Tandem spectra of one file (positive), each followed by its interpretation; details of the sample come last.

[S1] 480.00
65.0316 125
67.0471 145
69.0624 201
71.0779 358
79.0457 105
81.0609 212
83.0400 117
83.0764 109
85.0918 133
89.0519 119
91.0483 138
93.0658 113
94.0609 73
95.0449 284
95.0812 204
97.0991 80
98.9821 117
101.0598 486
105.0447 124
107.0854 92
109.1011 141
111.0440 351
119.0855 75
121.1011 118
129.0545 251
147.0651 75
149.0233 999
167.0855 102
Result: By mass alone: 147.0651 C6H11O4+, 129.0545 C6H9O3+, 121.1011 C9H13+, 119.0855 C9H11+, 111.0440 C6H7O2+, 109.1011 C8H13+, 107.0854 C8H11+, 105.0447 C6H5N2+, 101.0598 C5H9O2+. Elutes at 1363 s.

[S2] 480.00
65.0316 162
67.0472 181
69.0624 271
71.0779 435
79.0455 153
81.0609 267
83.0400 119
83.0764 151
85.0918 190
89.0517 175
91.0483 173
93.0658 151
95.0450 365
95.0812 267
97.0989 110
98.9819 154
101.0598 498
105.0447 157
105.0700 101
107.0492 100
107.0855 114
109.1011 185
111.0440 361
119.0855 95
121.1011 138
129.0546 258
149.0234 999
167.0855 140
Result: By mass alone: 129.0546 C6H9O3+, 121.1011 C9H13+, 119.0855 C9H11+, 111.0440 C6H7O2+, 109.1011 C8H13+, 107.0855 C8H11+, 107.0492 C7H7O+, 105.0700 C8H9+, 105.0447 C6H5N2+, 101.0598 C5H9O2+. Elutes at 1365 s.

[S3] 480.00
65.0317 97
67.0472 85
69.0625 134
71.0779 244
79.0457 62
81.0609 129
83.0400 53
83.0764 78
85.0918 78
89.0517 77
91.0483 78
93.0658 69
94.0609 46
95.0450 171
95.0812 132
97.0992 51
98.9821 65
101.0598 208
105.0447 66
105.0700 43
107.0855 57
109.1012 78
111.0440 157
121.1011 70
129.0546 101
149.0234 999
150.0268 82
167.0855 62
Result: By mass alone: 129.0546 C6H9O3+, 121.1011 C9H13+, 111.0440 C6H7O2+, 109.1012 C8H13+, 107.0855 C8H11+, 105.0447 C6H5N2+, 101.0598 C5H9O2+. Elutes at 1362 s.

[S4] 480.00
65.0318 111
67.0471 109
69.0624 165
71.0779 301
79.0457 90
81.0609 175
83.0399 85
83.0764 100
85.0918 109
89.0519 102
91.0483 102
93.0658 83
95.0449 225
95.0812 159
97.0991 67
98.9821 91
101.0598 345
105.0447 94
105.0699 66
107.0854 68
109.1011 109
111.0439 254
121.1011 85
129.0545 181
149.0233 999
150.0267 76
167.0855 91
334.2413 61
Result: By mass alone: 129.0545 C6H9O3+, 121.1011 C9H13+, 111.0439 C6H7O2+, 109.1011 C8H13+, 107.0854 C8H11+, 105.0699 C8H9+, 105.0447 C6H5N2+, 101.0598 C5H9O2+. Elutes at 1362 s.

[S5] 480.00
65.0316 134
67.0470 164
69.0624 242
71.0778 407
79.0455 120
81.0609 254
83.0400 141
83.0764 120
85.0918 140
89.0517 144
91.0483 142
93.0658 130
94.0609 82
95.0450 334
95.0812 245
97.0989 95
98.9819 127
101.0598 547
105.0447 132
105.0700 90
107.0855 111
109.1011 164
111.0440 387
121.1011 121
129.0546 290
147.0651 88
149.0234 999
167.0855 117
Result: By mass alone: 147.0651 C6H11O4+, 129.0546 C6H9O3+, 121.1011 C9H13+, 111.0440 C6H7O2+, 109.1011 C8H13+, 107.0855 C8H11+, 105.0700 C8H9+, 105.0447 C6H5N2+, 101.0598 C5H9O2+. Elutes at 1364 s.

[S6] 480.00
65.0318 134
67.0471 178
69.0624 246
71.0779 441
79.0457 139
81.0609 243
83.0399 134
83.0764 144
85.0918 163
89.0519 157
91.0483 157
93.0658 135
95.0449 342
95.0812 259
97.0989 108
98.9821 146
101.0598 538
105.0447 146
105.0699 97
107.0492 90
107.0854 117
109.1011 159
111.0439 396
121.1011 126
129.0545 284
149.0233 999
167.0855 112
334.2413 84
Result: By mass alone: 129.0545 C6H9O3+, 121.1011 C9H13+, 111.0439 C6H7O2+, 109.1011 C8H13+, 107.0854 C8H11+, 107.0492 C7H7O+, 105.0699 C8H9+, 105.0447 C6H5N2+, 101.0598 C5H9O2+. Elutes at 1364 s.

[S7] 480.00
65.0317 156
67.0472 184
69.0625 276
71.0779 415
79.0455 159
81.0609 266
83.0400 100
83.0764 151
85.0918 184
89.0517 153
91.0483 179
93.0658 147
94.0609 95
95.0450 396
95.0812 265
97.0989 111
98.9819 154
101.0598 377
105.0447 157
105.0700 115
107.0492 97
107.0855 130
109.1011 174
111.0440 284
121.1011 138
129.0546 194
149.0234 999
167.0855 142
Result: By mass alone: 129.0546 C6H9O3+, 121.1011 C9H13+, 111.0440 C6H7O2+, 109.1011 C8H13+, 107.0855 C8H11+, 107.0492 C7H7O+, 105.0700 C8H9+, 105.0447 C6H5N2+, 101.0598 C5H9O2+. Elutes at 1365 s.

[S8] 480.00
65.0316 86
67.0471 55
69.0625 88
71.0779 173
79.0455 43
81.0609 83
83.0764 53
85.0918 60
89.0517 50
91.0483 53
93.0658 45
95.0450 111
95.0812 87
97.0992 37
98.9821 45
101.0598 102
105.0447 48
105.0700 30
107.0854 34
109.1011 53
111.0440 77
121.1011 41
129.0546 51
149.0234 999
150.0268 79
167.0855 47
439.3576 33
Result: By mass alone: 129.0546 C6H9O3+, 111.0440 C6H7O2+, 109.1011 C8H13+, 101.0598 C5H9O2+. Elutes at 1361 s.

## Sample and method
Organism listed for the study: Water
Preparation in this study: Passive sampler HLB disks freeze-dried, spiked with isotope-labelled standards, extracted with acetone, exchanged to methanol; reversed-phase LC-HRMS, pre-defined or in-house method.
Method: in-house method, reversed-phase LC-HRMS
Material: river water passive sampler extract
